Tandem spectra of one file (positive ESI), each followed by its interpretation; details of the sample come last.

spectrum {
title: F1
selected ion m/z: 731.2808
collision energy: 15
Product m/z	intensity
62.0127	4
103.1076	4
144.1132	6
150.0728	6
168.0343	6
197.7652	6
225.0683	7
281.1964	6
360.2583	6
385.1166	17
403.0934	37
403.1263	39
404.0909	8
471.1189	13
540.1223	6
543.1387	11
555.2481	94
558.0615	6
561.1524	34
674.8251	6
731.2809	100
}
Losses from the precursor: C6H8O6 to 555.2481. Fragments with one fitting formula: 144.1132 C6H14N3O+.

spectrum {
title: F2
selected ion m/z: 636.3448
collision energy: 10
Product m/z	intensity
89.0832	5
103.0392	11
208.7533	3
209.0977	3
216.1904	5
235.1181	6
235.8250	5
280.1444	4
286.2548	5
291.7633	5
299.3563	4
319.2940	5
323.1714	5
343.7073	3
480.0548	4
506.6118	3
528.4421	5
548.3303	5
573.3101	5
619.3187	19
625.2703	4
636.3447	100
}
Losses from the precursor: NH3 to 619.3187. Fragments with one fitting formula: 103.0392 C4H7O3+.

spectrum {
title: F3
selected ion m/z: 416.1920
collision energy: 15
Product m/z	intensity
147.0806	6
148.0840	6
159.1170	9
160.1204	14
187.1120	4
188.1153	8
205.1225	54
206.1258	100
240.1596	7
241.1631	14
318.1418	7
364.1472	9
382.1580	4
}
Composition C19H30NO9+; not identified further. A better scan would help confirm this. Much of the strong signal is not assigned to this ion.

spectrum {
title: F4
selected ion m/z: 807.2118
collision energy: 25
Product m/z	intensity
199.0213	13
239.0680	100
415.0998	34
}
Ion formula probably C38H40NaO18+. Confidence 0.81.
Chance of each structure for C19H20O9 [2M+Na]+: O=C(O)C1OC(OCCC=Cc2cc3ccccc3c(=O)o2)C(O)C(O)C1O: 0.15 | CCC=Cc1cc2ccc(OC3OC(C(=O)O)C(O)C(O)C3O)cc2c(=O)o1: 0.10 | CCC=Cc1cc2cc(OC3OC(C(=O)O)C(O)C(O)C3O)ccc2c(=O)o1: 0.07 | other: 0.68
Peaks: 415.0998: C19H20NaO9+ | 239.0680: C13H12NaO3+ | 199.0213: C6H8NaO6+

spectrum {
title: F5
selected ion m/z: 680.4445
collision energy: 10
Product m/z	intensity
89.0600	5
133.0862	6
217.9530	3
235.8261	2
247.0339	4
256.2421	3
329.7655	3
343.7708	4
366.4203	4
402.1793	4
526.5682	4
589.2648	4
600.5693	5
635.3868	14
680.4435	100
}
Losses from the precursor: C2H7N to 635.3868. Fragments with one fitting formula: 133.0862 C6H13O3+, 89.0600 C4H9O2+.

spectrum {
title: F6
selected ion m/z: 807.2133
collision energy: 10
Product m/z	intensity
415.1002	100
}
Ion formula probably C38H40NaO18+. A better scan would help confirm this. Confidence 0.80.
Peaks: 415.1002: C19H20NaO9+

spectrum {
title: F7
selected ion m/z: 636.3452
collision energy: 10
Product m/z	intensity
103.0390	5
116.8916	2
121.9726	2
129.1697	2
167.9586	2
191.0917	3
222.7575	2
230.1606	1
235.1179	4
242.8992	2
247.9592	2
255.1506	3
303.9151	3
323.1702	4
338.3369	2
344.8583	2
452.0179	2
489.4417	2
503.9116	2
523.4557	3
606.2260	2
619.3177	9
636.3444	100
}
Losses from the precursor: NH3 to 619.3177. Fragments with one fitting formula: 103.0390 C4H7O3+.

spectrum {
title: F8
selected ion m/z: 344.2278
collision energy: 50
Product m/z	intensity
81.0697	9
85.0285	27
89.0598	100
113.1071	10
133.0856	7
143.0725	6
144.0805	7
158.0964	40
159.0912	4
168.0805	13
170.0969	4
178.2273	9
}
Ion formula probably C14H34NO8+. Confidence 0.52.
Peaks: 170.0969: C12H12N+ | 158.0964: C11H12N+ | 133.0856: C6H13O3+ | 89.0598: C4H9O2+ | 85.0285: C4H5O2+ | 81.0697: C6H9+

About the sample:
Source given for the study: Homo sapiens
Project: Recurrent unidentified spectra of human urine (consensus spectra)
